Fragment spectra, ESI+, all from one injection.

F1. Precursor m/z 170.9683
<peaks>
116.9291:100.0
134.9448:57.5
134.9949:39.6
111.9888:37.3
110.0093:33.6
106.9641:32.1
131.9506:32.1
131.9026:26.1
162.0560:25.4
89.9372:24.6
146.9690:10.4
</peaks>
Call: Likely inorganic or metal-containing ion. This scan alone may not settle the call. Retention 1.7 min.

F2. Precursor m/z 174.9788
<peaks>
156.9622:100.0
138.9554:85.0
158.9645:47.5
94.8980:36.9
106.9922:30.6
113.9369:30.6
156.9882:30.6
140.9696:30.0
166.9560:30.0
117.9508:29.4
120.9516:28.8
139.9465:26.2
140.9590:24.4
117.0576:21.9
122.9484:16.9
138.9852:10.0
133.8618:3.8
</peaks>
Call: Likely inorganic or metal-containing ion. This scan alone may not settle the call. Retention 1.9 min.

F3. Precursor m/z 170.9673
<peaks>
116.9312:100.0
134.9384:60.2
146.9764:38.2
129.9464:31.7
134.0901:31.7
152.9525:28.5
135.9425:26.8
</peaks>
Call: Ion formula probably C3H8BrO3+. This ion alone may not settle the call. Some main peaks are unassigned, so the spectrum may be mixed. Retention 2.7 min.

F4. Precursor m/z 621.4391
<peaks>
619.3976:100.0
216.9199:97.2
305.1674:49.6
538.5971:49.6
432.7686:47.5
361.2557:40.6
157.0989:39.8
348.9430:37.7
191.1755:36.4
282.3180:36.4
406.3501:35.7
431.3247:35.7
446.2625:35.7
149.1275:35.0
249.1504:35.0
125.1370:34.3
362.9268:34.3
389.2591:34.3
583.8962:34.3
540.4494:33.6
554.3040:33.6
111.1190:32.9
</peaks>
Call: Ion formula probably C36H61O8+. Some main peaks are unassigned, so the spectrum may be mixed. Retention 10.3 min.

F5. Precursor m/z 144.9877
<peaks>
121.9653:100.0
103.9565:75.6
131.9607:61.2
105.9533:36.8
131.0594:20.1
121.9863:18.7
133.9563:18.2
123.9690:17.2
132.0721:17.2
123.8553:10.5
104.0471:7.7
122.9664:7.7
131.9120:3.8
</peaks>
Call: Likely inorganic or metal-containing ion. Retention 11.0 min.

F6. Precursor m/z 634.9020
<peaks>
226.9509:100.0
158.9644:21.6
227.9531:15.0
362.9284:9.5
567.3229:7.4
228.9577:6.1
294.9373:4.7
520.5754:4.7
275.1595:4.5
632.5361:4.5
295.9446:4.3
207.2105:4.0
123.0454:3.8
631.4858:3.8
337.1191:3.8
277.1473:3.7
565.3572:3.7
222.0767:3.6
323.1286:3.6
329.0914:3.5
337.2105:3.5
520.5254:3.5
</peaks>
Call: Likely inorganic or metal-containing ion. Retention 12.2 min.

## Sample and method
Organisms in the study include: Acropora, Porites
Instrument: maXis
This injection: setting: Starbuck island; transect sample: A; extract: 70% methanol; method: maXis qTOF positive mode; material: coral or algae tissue disc
Dataset: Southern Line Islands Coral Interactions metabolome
